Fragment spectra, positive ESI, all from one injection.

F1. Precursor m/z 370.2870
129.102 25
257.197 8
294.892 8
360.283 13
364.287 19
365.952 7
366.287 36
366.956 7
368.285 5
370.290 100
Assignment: No formula scored well. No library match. RT = 6.0 min

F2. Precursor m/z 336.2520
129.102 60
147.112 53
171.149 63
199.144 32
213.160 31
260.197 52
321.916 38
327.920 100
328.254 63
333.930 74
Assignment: Best ion formula, uncertain: C20H34NO3+. This scan alone may not settle the call. Some main peaks are unassigned, so the spectrum may be mixed. RT = 6.1 min

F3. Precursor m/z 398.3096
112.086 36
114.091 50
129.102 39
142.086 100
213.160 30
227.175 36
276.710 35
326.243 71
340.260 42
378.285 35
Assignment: No formula scored well. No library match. RT = 6.1 min

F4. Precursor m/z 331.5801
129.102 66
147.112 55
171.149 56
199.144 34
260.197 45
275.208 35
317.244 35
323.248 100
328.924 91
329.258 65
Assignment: No formula scored well. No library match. RT = 6.1 min

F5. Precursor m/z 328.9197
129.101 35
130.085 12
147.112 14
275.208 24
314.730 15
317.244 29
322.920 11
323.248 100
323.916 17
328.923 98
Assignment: No formula scored well. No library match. RT = 6.1 min

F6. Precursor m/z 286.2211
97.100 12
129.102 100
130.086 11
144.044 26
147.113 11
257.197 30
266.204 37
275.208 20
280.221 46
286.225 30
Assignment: Low-mass fragments fit 97.100 C7H13+. No formula scored well. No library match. RT = 6.1 min

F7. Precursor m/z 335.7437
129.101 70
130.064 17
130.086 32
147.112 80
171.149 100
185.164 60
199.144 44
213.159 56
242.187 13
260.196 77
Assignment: No formula scored well. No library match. RT = 6.1 min

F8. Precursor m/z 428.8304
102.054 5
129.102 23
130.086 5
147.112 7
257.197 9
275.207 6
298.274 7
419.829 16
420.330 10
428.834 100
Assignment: Low-mass fragments fit 102.054 C4H8NO2+. No formula scored well. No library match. RT = 6.1 min

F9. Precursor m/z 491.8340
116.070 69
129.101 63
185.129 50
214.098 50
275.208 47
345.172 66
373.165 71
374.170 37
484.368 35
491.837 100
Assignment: Low-mass fragments fit 116.070 C5H10NO2+. No formula scored well. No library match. RT = 6.2 min

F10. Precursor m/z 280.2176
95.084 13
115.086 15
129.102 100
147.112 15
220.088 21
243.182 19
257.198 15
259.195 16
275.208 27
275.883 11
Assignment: No formula scored well. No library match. RT = 6.2 min

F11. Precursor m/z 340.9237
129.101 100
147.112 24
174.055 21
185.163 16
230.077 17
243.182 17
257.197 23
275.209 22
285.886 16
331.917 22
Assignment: No formula scored well. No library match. RT = 6.2 min

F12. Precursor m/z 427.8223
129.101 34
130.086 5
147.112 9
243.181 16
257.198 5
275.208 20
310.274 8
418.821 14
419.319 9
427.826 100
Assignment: No formula scored well. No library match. RT = 6.2 min

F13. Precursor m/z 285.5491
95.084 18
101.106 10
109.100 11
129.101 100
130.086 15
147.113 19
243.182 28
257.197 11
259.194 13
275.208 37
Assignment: No formula scored well. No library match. RT = 6.2 min

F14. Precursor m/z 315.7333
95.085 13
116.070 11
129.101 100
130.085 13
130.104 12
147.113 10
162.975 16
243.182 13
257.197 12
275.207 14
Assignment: No formula scored well. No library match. RT = 6.2 min

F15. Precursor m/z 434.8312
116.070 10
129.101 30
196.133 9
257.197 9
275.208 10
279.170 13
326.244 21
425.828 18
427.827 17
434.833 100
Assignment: Low-mass fragments fit 116.070 C5H10NO2+. No formula scored well. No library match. RT = 6.2 min

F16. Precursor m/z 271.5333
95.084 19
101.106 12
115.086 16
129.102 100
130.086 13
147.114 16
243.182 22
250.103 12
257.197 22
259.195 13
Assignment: No formula scored well. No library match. RT = 6.2 min

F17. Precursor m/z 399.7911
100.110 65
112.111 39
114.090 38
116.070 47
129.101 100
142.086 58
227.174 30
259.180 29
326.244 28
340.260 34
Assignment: Low-mass fragments fit 116.070 C5H10NO2+, 112.111 C7H14N+, 100.110 C6H14N+. No formula scored well. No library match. RT = 6.2 min

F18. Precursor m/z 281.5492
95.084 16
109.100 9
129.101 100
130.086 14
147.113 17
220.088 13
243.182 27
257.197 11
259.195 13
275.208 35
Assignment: No formula scored well. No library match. RT = 6.3 min

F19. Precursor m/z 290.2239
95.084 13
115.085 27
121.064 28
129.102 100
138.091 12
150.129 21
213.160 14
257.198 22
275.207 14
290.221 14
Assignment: Low-mass fragments fit 115.085 C5H11N2O+. No formula scored well. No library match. RT = 6.3 min

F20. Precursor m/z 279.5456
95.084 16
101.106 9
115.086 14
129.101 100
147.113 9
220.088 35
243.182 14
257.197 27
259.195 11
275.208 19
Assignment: No formula scored well. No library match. RT = 6.3 min

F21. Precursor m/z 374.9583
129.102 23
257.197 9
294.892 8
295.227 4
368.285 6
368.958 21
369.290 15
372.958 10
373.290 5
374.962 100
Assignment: No formula scored well. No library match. RT = 6.3 min

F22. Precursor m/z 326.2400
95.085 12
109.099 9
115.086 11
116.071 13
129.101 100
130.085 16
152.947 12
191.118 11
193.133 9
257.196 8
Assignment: Low-mass fragments fit 116.071 C5H10NO2+, 115.086 C5H11N2O+. Formula candidates: C17H32N3O3+ 0.17. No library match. RT = 6.3 min

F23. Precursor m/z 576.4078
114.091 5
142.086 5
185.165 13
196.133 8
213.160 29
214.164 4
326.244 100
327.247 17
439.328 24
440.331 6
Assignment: C31H54N5O5+; most likely C31H53N5O5 as [M+H]+. No structure assigned. Class: Carboxylic acids and derivatives. Confidence 0.79. RT = 6.3 min.
Assigned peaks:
- 114.091 = C6H12NO+
- 142.086 = C7H12NO2+
- 185.165 = C10H21N2O+
- 196.133 = C11H18NO2+
- 213.160 = C11H21N2O2+
Structure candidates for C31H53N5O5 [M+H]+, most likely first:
- CNC(C(=O)NC(C(=O)N(C)C(C(=O)N(C)C(C(=O)NCCc1ccc(O)cc1)C(C)C)C(C)C)C(C)C)C(C)C 0.22
- CNC(C(=O)NC(C(=O)N(C)C(C(=O)N(C)C(C(=O)NCCc1ccccc1O)C(C)C)C(C)C)C(C)C)C(C)C (in silico) 0.06
- other 0.72

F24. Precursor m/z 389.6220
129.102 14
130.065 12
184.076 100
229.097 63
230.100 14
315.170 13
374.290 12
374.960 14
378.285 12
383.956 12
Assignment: No formula scored well. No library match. RT = 6.3 min

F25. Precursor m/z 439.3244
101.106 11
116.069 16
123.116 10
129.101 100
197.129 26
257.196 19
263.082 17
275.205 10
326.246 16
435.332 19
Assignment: Best ion formula, uncertain: C23H43N4O4+. Another ion of the same compound would help confirm this. Confidence 0.50. RT = 6.3 min.
Assigned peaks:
- 101.106 = C5H13N2+
- 116.069 = C5H10NO2+
- 123.116 = C9H15+
- 257.196 = C12H25N4O2+
- 275.205 = C12H27N4O3+

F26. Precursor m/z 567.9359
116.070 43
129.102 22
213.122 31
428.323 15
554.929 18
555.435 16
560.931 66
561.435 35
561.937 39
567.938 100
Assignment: Low-mass fragments fit 116.070 C5H10NO2+. No formula scored well. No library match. RT = 6.4 min

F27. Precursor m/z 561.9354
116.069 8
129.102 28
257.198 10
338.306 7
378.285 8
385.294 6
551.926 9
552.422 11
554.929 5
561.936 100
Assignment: Low-mass fragments fit 116.069 C5H10NO2+. No formula scored well. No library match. RT = 6.4 min

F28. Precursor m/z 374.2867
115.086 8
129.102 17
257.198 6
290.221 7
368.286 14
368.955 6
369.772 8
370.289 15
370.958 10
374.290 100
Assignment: Low-mass fragments fit 115.086 C5H11N2O+. No formula scored well. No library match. RT = 6.4 min

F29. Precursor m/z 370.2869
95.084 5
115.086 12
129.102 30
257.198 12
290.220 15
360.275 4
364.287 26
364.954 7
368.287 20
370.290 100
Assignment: Low-mass fragments fit 115.086 C5H11N2O+. No formula scored well. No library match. RT = 6.4 min

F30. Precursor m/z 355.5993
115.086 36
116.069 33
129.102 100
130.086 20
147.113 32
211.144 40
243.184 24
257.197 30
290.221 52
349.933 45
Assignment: Low-mass fragments fit 116.069 C5H10NO2+, 115.086 C5H11N2O+. No formula scored well. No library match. RT = 6.4 min

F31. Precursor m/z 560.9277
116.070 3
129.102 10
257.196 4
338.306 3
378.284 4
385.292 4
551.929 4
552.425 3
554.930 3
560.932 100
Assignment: Low-mass fragments fit 116.070 C5H10NO2+. No formula scored well. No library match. RT = 6.4 min

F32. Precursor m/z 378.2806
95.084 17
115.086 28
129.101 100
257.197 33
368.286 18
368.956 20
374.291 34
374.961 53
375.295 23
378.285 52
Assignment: Low-mass fragments fit 115.086 C5H11N2O+. No formula scored well. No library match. RT = 6.4 min

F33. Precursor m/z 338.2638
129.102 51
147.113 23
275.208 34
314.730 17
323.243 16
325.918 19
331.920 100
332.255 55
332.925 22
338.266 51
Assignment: No formula scored well. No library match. RT = 6.4 min

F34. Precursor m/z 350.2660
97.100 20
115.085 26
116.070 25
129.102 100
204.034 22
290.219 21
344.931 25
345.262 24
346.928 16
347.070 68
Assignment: Best ion formula, uncertain: C21H36NO3+. Some main peaks are unassigned, so the spectrum may be mixed. RT = 6.4 min

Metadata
Organism or sample type: Photorhabdus or Xenorhabdus
Acquired on: impact
Preparation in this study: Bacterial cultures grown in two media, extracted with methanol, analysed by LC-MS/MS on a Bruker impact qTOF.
Method: Bruker impact qTOF LC-MS/MS
Extract: methanol
Material: bacterial culture extract
Project: PhotoXeno Thai screen
Keywords: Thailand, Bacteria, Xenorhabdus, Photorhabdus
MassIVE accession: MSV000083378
